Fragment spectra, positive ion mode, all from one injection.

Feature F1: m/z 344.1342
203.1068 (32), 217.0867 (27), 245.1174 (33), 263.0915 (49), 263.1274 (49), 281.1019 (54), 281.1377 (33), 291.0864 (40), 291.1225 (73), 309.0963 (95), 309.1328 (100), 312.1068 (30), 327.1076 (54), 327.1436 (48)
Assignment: Likely metal adduct ion. (p = 0.56). Eluted at 4.0 min.

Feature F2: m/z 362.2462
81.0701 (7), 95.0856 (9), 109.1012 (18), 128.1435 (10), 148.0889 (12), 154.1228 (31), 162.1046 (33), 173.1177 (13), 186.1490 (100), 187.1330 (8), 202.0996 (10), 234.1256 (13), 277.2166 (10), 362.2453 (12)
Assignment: Low-mass fragments fit 173.1177 C9H17O3+, 154.1228 C9H16NO+, 128.1435 C8H18N+, 109.1012 C8H13+, 95.0856 C7H11+, 81.0701 C6H9+. Eluted at 9.0 min.

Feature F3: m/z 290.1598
121.0648 (39) (C8H9O+), 149.0598 (16) (C9H9O2+), 159.1170 (15) (C12H15+), 169.1012 (10), 177.0547 (11) (C10H9O3+), 177.1274 (15) (C12H17O+), 181.0860 (59) (C10H13O3+), 187.1118 (24), 205.1225 (46), 209.0809 (98) (C11H13O4+ (loss of C2H11NO2)), 213.1119 (9) (C11H17O4+ (loss of C2H7NO2)), 223.1330 (24), 241.1080 (15) (C12H17O5+ (loss of CH7NO)), 241.1435 (100)
Assignment: C13H24NO6+; most likely C13H20O6 as [M+NH4]+. No structure assigned. (p = 0.92). Eluted at 7.5 min.
Chance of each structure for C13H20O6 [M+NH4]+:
  11% trimethyl hept-4-ene-1,1,7-tricarboxylate, COC(=O)CCC=CCCC(C(=O)OC)C(=O)OC
  3% C=C(C(=O)OC)C(CCCCC(=O)OC)C(=O)OC (in silico)
  86% other

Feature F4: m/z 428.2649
125.0598 (17) (C7H9O2+), 163.1119 (23) (C11H15O+), 173.0962 (11) (C12H13O+), 181.1224 (100) (C11H17O2+), 259.1326 (10), 301.1429 (13), 319.1541 (15), 329.1753 (18) (C20H25O4+ (loss of C2H13NO3)), 333.1692 (11) (C19H25O5+ (loss of C3H13NO2)), 347.1488 (16), 347.1859 (12) (C20H27O5+ (loss of C2H11NO2)), 361.1642 (11), 361.2016 (20) (C21H29O5+ (loss of CH9NO2)), 379.1749 (26)
Assignment: C22H38NO7+; most likely C22H34O7 as [M+NH4]+. No structure assigned. (p = 0.88). Eluted at 9.3 min.

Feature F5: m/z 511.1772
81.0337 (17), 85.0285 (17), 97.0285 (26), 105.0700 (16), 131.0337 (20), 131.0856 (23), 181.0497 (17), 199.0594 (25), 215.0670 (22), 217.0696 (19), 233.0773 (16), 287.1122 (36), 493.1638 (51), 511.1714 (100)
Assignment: Low-mass fragments fit 131.0856 C10H11+, 131.0337 C5H7O4+, 105.0700 C8H9+, 97.0285 C5H5O2+, 85.0285 C4H5O2+, 81.0337 C5H5O+. Eluted at 0.7 min.

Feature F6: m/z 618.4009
93.0698 (5) (C7H9+), 95.0492 (9) (C6H7O+), 107.0857 (9) (C8H11+), 114.0550 (12) (C5H8NO2+), 133.1013 (10) (C10H13+), 135.0806 (12) (C9H11O+), 145.1015 (5) (C11H13+), 149.0963 (5) (C10H13O+), 151.0762 (8) (C9H11O2+), 161.0962 (10) (C11H13O+), 167.0706 (10) (C9H11O3+), 177.0911 (11) (C11H13O2+), 193.0861 (10) (C11H13O3+), 618.4014 (100) (C35H56NO8+ precursor)
Assignment: Tentative composition C35H56NO8+. (p = 0.54). Eluted at 7.3 min.
Chance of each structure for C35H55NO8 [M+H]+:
  18% C=CC=CC(C)C(OC(N)=O)C(C)C(OC(C)=O)C(C)CC(C)=CC(C)C(O)C(C)C=CC(O)CC1OC(=O)C(C)=CC1C
  11% C=CC=CC(C)C(OC(N)=O)C(C)C(O)C(C)CC(C)=CC(C)C(OC(C)=O)C(C)C=CC(O)CC1OC(=O)C(C)=CC1C
  71% other

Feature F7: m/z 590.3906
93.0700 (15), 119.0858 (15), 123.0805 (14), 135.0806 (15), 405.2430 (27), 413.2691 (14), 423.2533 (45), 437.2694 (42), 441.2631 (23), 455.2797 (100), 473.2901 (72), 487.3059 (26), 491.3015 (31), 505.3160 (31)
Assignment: Low-mass fragments fit 135.0806 C9H11O+, 123.0805 C8H11O+, 119.0858 C9H11+, 93.0700 C7H9+. Eluted at 9.6 min.

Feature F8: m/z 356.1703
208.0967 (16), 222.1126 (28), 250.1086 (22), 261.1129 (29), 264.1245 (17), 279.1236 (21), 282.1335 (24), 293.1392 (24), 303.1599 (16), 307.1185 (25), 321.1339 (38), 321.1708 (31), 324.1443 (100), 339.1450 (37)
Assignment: Losses from the precursor: CH4O to 324.1443, H2O + NH3 to 321.1339. Formula candidates: C17H26NO7+ (77% of fragment height). If right, neutral C17H22O7, [M+NH4]+. Assuming C17H26NO7+: fragment formulas: 339.1450 C17H23O7+, 324.1443 C16H22NO6+, 321.1339 C17H21O6+, 307.1185 C16H19O6+, 293.1392 C16H21O5+, 282.1335 C14H20NO5+, 279.1236 C15H19O5+, 261.1129 C15H17O4+, 222.1126 C12H16NO3+, 208.0967 C11H14NO3+. Eluted at 6.4 min.

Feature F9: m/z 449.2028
81.0701 (11) (C6H9+), 109.0649 (22) (C7H9O+), 111.0442 (19) (C6H7O2+), 113.0597 (12) (C6H9O2+), 137.0599 (100) (C8H9O2+), 149.0600 (16) (C9H9O2+), 155.0704 (87) (C8H11O3+), 167.0705 (15) (C9H11O3+), 169.0861 (25) (C9H13O3+), 177.0549 (14) (C10H9O3+), 187.0968 (24) (C9H15O4+), 195.0652 (10) (C10H11O4+), 209.0808 (12) (C11H13O4+), 227.0907 (11) (C11H15O5+)
Assignment: C20H33O11+; most likely C20H32O11 as [M+H]+. No structure assigned. (p = 0.75). Eluted at 4.3 min.

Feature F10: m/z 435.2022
81.0701 (75) (C6H9+), 93.0698 (81) (C7H9+), 109.0650 (80) (C7H9O+), 119.0857 (86) (C9H11+), 161.0961 (71) (C11H13O+), 171.1177 (70) (C13H15+), 173.0964 (77) (C12H13O+), 237.1272 (76) (C17H17O+), 283.1327 (78) (C18H19O3+), 297.1480 (82) (C19H21O3+), 311.1639 (70) (C20H23O3+), 357.1701 (100) (C21H25O5+ (loss of C2H6O3)), 403.1782 (82), 417.1875 (76)
Assignment: Tentative composition C23H31O8+. (p = 0.85). Eluted at 7.6 min.

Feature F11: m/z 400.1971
141.0546 (58) (C7H9O3+), 245.1172 (29), 255.1385 (32) (C17H19O2+), 273.1123 (37) (C16H17O4+), 273.1484 (28) (C17H21O3+), 301.1433 (27) (C18H21O4+ (loss of CH9NO4)), 305.1382 (44) (C17H21O5+ (loss of C2H9NO3)), 319.1540 (27) (C18H23O5+ (loss of CH7NO3)), 333.1328 (34) (C18H21O6+ (loss of CH9NO2)), 333.1700 (26), 351.1434 (40) (C18H23O7+ (loss of CH7NO)), 351.1811 (100), 365.1590 (31) (C19H25O7+ (loss of H2O + NH3)), 383.2128 (26)
Assignment: C19H30NO8+; most likely C19H26O8 as [M+NH4]+. No structure assigned. (p = 0.98). Eluted at 7.8 min.

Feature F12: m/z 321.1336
145.1013 (13) (C11H13+), 173.0963 (26) (C12H13O+), 183.0805 (8) (C13H11O+), 187.0756 (11) (C12H11O2+), 187.1116 (11) (C13H15O+), 201.0910 (84) (C13H13O2+), 215.1070 (14) (C14H15O2+), 229.0861 (100) (C14H13O3+ (loss of C3H8O3)), 229.1196 (9), 243.1017 (11) (C15H15O3+ (loss of C2H6O3)), 243.1382 (10) (C16H19O2+ (loss of CH2O4)), 261.1121 (10) (C15H17O4+ (loss of C2H4O2)), 261.1484 (9), 289.1068 (25) (C16H17O5+ (loss of CH4O))
Assignment: C17H21O6+; most likely C17H20O6 as [M+H]+. No structure assigned. (p = 0.86). Eluted at 9.1 min.

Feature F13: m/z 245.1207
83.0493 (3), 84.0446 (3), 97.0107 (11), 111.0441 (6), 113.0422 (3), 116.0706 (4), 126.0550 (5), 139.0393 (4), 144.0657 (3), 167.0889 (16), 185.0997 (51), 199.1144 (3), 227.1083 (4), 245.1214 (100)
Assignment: Losses from the precursor: C2H4O2 to 185.0997. Formula candidates: C12H21O3S+ (60% of fragment height). Assuming C12H21O3S+: assigned ions: 199.1144 C11H19OS+, 185.0997 C10H17OS+, 167.0889 C10H15S+, 139.0393 C7H7O3+, 113.0422 C6H9S+, 111.0441 C6H7O2+, 97.0107 C5H5S+, 83.0493 C5H7O+. Eluted at 1.0 min.

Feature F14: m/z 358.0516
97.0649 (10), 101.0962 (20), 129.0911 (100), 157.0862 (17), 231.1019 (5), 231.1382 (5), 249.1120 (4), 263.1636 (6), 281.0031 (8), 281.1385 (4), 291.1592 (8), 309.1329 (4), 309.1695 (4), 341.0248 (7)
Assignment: Low-mass fragments fit 157.0862 C8H13O3+, 129.0911 C7H13O2+, 101.0962 C6H13O+, 97.0649 C6H9O+. Formula candidates: C14H17NO6PS+ (59% of fragment height); C15H17ClNO5S+ (66% of fragment height). Eluted at 8.7 min.

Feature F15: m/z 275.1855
105.0700 (33) (C8H9+), 119.0857 (53) (C9H11+), 133.1013 (48) (C10H13+), 147.1169 (91) (C11H15+), 157.1013 (41) (C12H13+), 165.1276 (43) (C11H17O+), 175.1119 (52) (C12H15O+), 189.0909 (31), 193.1225 (100) (C12H17O2+ (loss of C2H10O3)), 201.1277 (39), 215.1072 (68), 215.1429 (45), 243.1013 (30), 257.1536 (32)
Assignment: C14H27O5+; most likely C14H26O5 as [M+H]+. No structure assigned. (p = 0.89). Eluted at 9.0 min.

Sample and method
Source given for the study: environmental samples
MS platform: Q Exactive
Method: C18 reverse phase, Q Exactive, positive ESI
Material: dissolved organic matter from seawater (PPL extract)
Extract: solid phase extraction (PPL), methanol
Dataset: Lab ETNP 2017 and 2018
